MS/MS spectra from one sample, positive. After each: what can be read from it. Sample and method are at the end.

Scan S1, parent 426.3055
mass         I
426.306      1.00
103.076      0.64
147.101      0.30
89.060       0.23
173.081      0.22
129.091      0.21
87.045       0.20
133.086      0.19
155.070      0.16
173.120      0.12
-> Ranked ion formulas (unconfirmed): C20H44NO8+ 0.40. By mass alone: 89.060 C4H9O2+, 87.045 C4H7O2+. Often a marker: 89.060 (polyethylene glycol unit); isomers are possible. Observed at 195 s.

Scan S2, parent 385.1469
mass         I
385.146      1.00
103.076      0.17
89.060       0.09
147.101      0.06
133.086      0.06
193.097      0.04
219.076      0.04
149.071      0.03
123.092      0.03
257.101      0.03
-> Ion formula probably C16H26NaO9+. This ion alone may not settle the call. Estimated probability 0.73. Observed at 194 s.

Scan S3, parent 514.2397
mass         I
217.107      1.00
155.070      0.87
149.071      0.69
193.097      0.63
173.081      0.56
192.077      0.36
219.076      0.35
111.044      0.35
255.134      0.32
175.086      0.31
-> Fragment formulas: 217.107 C10H17O5+, 193.097 C10H13N2O2+, 149.071 C8H9N2O+. Ion C23H36N3O10+, likely [M+H]+ of C23H35N3O10; structure open. Estimated probability 0.90. Observed at 197 s.

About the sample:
Organism: Homo sapiens
MS platform: Q Exactive
Study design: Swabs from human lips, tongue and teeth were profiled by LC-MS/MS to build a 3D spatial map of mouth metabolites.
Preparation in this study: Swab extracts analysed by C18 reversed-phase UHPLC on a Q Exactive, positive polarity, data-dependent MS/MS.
Method: C18 RP-UHPLC, Q Exactive, positive mode
Material: mouth swab
Project: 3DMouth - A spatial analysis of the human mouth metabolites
